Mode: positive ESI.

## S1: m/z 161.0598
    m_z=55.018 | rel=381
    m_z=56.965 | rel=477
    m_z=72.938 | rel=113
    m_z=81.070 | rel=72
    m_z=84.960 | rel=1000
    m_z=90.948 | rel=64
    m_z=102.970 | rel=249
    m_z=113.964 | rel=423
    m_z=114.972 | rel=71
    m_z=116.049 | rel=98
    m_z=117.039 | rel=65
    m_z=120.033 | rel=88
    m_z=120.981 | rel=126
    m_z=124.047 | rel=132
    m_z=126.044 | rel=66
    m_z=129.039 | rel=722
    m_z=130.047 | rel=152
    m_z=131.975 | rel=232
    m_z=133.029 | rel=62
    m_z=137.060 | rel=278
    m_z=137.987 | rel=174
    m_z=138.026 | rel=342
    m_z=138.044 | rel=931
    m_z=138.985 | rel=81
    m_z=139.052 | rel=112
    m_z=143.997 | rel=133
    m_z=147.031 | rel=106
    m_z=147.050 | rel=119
Tentative composition C10H9O2+. Another ion of the same compound would help confirm this. Much of the strong signal is not assigned to this ion. Observed at 89 s.

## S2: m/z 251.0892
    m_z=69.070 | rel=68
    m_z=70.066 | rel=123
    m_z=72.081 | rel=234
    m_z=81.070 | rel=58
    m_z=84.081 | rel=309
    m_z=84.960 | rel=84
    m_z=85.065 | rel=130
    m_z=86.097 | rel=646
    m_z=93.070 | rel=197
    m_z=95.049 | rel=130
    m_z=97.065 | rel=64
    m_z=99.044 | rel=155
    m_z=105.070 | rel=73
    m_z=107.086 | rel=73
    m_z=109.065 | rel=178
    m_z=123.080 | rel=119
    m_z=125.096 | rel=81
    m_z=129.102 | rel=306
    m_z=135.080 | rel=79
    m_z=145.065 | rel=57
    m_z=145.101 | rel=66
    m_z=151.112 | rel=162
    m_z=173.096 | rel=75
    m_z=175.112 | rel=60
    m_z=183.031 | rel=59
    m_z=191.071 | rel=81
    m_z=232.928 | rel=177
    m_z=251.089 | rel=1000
By mass alone: 107.086 C8H11+, 105.070 C8H9+, 93.070 C7H9+, 86.097 C5H12N+, 84.081 C5H10N+, 81.070 C6H9+, 72.081 C4H10N+, 70.066 C4H8N+, 69.070 C5H9+. Observed at 92 s.

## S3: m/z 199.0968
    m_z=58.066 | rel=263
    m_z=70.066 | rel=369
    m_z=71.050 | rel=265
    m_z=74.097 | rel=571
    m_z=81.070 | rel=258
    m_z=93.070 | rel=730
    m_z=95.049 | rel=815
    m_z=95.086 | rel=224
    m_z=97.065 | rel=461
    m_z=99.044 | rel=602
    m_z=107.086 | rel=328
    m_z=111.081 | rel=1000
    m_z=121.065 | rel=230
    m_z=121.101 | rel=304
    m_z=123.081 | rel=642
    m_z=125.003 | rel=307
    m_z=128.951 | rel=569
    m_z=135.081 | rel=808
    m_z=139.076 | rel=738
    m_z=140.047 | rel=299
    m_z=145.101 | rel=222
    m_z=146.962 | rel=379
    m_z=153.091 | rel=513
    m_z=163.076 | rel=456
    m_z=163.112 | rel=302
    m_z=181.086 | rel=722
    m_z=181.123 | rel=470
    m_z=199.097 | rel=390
Neutral losses: H2O to 181.086, CH2O2 to 153.091, C2H4O2 to 139.076, CH2O2 + H2O to 135.081. By mass alone: 145.101 C11H13+, 107.086 C8H11+, 95.086 C7H11+, 93.070 C7H9+, 81.070 C6H9+, 70.066 C4H8N+, 58.066 C3H8N+. Observed at 101 s.

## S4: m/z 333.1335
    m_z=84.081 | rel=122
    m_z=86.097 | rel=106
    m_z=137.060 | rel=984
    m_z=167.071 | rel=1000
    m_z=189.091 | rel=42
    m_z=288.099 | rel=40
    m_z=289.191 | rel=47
Possibly a dimer of the ion at 167.071. By mass alone: 86.097 C5H12N+, 84.081 C5H10N+. Observed at 91 s.

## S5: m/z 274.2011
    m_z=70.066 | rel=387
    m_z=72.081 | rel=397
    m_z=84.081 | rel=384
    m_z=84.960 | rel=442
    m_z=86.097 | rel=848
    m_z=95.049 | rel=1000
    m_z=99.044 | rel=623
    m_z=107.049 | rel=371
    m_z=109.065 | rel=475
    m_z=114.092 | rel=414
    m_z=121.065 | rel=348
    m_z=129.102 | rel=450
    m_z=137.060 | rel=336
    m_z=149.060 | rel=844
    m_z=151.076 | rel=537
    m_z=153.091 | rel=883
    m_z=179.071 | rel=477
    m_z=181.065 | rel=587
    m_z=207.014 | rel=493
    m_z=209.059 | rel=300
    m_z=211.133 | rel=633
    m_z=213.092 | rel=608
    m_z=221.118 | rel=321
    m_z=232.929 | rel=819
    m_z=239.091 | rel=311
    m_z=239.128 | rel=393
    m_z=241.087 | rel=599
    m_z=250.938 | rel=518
Tentative composition C14H28NO4+. Much of the strong signal is not assigned to this ion. Observed at 99 s.

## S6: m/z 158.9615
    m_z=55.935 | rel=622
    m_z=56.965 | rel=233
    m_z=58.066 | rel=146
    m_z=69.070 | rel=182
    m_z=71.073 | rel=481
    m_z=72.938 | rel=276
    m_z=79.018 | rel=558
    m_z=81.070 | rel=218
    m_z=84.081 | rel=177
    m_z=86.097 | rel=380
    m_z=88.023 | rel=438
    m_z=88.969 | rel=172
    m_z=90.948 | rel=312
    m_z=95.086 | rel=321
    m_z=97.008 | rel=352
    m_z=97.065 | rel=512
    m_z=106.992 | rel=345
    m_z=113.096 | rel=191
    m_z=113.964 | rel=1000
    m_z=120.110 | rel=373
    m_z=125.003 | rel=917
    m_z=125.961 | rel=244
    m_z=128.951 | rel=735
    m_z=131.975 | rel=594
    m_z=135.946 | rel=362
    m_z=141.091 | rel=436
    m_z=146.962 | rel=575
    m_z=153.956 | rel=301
Reads as iron adduct ion (FeC3H5NO3+). This scan alone may not settle the call. Confidence 0.95. Observed at 94 s.

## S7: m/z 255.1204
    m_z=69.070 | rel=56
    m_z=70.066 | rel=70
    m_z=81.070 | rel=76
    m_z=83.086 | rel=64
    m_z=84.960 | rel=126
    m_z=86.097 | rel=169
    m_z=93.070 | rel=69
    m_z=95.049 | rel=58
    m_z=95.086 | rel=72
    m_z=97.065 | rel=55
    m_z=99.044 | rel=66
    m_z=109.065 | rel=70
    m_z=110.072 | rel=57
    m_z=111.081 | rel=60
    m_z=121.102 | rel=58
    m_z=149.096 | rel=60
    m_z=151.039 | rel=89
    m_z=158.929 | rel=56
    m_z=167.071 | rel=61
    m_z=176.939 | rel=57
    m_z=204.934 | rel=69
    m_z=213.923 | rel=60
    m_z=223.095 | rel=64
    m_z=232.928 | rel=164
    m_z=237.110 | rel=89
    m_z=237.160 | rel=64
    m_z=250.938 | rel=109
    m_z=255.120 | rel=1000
Neutral losses: H2O to 237.110, CH4O to 223.095. By mass alone: 95.086 C7H11+, 93.070 C7H9+, 86.097 C5H12N+, 83.086 C6H11+, 81.070 C6H9+, 70.066 C4H8N+, 69.070 C5H9+. Observed at 89 s.

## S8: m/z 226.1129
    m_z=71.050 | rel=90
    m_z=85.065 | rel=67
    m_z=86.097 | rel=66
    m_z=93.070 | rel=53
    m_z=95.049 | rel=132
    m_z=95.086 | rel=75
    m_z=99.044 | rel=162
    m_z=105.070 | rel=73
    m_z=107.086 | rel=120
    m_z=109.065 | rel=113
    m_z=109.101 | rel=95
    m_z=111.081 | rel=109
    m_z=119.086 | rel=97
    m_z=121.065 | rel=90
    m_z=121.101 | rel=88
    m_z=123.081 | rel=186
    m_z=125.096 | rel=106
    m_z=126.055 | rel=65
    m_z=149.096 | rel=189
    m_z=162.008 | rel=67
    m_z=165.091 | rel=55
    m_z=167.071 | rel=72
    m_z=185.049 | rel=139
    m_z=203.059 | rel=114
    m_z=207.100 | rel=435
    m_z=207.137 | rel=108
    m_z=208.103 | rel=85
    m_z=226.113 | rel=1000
By mass alone: 105.070 C8H9+, 86.097 C5H12N+. Observed at 89 s.

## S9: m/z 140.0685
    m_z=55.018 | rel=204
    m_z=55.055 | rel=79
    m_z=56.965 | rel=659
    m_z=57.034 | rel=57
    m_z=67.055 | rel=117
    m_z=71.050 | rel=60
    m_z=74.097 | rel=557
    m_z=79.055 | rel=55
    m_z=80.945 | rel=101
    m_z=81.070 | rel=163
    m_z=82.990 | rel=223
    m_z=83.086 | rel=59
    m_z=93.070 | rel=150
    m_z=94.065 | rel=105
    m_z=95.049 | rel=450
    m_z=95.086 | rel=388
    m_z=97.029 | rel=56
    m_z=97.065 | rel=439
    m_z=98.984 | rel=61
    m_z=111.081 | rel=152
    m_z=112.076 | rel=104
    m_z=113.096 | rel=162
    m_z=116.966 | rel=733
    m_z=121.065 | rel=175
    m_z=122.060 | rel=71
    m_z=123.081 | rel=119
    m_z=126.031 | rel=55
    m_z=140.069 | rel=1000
Tentative composition C5H11NNaO2+. The call may need more than this one scan. Much of the strong signal is not assigned to this ion. Observed at 97 s.

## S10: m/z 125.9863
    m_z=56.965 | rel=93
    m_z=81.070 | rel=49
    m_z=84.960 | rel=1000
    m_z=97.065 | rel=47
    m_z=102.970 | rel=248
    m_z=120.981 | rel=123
Reads as calcium adduct ion (CaC3H4NO2+). Confidence 0.65. Observed at 90 s.

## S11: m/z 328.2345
    m_z=70.066 | rel=366
    m_z=72.081 | rel=212
    m_z=84.081 | rel=114
    m_z=86.097 | rel=395
    m_z=89.060 | rel=1000 | ion=C4H9O2+
    m_z=116.071 | rel=319
    m_z=133.086 | rel=853
    m_z=177.112 | rel=291 | ion=C8H17O4+
    m_z=185.165 | rel=190
    m_z=213.160 | rel=52
    m_z=215.140 | rel=55
    m_z=283.175 | rel=995 | ion=C12H27O7+ (C2H7N lost)
    m_z=284.179 | rel=48
    m_z=309.167 | rel=138
    m_z=310.172 | rel=42
Tentative composition C14H34NO7+. Confidence 0.70. Observed at 93 s.

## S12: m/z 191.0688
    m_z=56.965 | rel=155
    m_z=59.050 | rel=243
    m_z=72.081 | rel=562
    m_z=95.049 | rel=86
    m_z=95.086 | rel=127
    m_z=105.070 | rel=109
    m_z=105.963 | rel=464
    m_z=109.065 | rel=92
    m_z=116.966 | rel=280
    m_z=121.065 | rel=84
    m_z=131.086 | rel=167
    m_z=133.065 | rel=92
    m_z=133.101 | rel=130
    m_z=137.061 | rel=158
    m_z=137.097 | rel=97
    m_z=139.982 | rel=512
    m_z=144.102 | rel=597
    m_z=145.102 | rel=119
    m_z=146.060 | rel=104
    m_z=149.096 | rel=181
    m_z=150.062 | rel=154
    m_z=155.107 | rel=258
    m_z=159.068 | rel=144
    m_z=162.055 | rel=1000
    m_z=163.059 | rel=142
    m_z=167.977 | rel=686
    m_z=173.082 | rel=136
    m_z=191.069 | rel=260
Tentative composition C9H12NaO3+. This scan alone may not settle the call. Much of the strong signal is not assigned to this ion. Observed at 91 s.

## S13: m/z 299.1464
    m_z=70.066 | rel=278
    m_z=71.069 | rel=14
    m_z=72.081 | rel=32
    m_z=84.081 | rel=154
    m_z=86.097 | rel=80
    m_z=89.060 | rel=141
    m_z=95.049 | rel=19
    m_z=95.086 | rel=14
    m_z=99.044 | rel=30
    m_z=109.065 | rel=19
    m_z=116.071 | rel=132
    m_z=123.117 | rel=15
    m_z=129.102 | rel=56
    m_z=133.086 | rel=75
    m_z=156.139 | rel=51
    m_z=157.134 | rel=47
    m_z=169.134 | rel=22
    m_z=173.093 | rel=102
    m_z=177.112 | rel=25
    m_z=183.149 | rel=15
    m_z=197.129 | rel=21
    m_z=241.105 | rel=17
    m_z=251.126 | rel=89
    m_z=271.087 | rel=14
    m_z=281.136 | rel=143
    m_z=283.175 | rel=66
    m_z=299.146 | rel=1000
Neutral losses: H2O to 281.136. By mass alone: 123.117 C9H15+, 116.071 C5H10NO2+, 89.060 C4H9O2+, 86.097 C5H12N+, 84.081 C5H10N+, 72.081 C4H10N+, 70.066 C4H8N+. Observed at 96 s.

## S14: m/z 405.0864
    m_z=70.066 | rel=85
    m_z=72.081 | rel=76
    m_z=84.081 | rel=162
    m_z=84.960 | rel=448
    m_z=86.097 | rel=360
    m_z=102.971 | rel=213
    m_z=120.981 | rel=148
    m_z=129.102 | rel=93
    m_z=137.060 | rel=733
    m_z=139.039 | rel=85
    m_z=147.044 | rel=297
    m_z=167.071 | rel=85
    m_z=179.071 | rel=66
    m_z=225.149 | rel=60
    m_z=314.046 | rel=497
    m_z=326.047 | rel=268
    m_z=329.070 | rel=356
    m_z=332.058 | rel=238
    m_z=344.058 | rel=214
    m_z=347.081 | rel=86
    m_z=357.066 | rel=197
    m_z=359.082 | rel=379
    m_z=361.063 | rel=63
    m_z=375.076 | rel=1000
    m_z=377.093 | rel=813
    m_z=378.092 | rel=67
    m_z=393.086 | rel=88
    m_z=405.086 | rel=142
Tentative formulas, best first: C19H18ClN2O6+, score 0.17. Neutral losses: CO to 377.093, CH2O to 375.076, CH2O2 to 359.082. By mass alone: 86.097 C5H12N+, 84.081 C5H10N+, 72.081 C4H10N+, 70.066 C4H8N+. Observed at 103 s.

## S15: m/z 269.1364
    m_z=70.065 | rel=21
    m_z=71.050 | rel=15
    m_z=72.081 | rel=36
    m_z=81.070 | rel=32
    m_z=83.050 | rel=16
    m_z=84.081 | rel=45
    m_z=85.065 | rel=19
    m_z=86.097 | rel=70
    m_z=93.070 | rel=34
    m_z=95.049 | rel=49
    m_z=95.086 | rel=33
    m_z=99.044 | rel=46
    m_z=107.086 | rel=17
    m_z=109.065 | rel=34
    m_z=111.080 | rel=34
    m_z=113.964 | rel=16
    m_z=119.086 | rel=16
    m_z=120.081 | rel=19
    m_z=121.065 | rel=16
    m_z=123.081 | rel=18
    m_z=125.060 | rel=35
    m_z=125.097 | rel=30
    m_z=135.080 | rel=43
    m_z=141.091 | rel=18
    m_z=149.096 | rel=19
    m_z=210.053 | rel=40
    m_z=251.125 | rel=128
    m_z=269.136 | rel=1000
Tentative formulas, best first: C9H21N2O7+, score 0.41. Neutral losses: H2O to 251.125. By mass alone: 120.081 C8H10N+, 119.086 C9H11+, 107.086 C8H11+, 95.086 C7H11+, 93.070 C7H9+, 86.097 C5H12N+, 84.081 C5H10N+, 81.070 C6H9+, 72.081 C4H10N+, 70.065 C4H8N+. Observed at 95 s.

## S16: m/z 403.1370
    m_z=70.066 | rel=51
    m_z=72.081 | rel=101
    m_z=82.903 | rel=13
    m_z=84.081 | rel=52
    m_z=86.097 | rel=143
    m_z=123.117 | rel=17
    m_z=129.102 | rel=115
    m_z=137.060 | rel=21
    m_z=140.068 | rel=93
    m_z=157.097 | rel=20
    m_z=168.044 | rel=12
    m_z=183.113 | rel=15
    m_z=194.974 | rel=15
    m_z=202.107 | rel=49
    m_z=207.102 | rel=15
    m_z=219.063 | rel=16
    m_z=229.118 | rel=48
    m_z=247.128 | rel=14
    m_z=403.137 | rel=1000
By mass alone: 123.117 C9H15+, 86.097 C5H12N+, 84.081 C5H10N+, 72.081 C4H10N+, 70.066 C4H8N+. Observed at 98 s.

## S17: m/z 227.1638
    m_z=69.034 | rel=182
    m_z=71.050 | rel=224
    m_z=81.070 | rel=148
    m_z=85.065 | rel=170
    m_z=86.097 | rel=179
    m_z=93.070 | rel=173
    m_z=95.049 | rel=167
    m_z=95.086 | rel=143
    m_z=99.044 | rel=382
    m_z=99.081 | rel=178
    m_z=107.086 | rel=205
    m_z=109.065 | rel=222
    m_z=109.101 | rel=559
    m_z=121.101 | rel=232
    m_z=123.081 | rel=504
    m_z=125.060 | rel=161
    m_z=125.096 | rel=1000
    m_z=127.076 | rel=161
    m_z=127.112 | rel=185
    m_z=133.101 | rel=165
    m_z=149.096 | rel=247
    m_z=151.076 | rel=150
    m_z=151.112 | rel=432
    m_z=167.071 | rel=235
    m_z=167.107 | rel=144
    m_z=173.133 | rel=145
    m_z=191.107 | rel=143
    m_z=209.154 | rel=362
Neutral losses: H2O to 209.154, 3 H2O to 173.133. By mass alone: 109.101 C8H13+, 107.086 C8H11+, 95.086 C7H11+, 93.070 C7H9+, 81.070 C6H9+. Observed at 93 s.

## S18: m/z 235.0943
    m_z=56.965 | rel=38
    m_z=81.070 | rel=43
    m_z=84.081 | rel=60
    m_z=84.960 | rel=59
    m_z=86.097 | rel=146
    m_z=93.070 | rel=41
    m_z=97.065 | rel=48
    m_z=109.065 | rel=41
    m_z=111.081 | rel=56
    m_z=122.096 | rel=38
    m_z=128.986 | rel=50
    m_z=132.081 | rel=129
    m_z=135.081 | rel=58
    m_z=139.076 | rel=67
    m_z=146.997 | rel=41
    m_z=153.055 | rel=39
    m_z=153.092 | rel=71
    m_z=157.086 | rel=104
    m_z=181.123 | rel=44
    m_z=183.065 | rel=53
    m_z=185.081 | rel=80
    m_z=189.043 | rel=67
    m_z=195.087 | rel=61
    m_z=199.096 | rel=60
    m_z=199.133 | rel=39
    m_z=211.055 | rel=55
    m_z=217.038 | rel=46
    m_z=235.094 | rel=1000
By mass alone: 132.081 C9H10N+, 93.070 C7H9+, 86.097 C5H12N+, 84.081 C5H10N+, 81.070 C6H9+. Observed at 101 s.

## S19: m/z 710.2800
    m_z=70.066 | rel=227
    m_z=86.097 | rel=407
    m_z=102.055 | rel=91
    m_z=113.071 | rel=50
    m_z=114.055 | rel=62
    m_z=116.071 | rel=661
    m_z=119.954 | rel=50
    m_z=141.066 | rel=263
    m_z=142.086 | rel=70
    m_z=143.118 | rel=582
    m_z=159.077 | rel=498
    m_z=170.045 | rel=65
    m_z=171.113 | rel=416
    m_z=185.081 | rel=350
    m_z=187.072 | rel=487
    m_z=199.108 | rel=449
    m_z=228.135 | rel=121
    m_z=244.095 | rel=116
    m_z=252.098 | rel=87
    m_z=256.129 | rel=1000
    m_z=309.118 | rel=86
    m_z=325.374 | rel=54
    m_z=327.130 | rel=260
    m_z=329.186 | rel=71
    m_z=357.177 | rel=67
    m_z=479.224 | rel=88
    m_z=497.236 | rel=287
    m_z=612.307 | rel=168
Neutral losses: H3PO4 to 612.307. By mass alone: 141.066 C6H9N2O2+, 116.071 C5H10NO2+, 114.055 C5H8NO2+, 102.055 C4H8NO2+, 86.097 C5H12N+, 70.066 C4H8N+. Observed at 103 s.

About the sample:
Organism or sample type: Homo sapiens
Acquired on: Q Exactive
Method: C18 positive ESI, Q Exactive
Extract: ethanol-water (9:1)
Clinical group: healthy
Material: vagina
Data set: Amerindians UrbanizationGradient
Keywords: feces, urine, skin, urban
Accession: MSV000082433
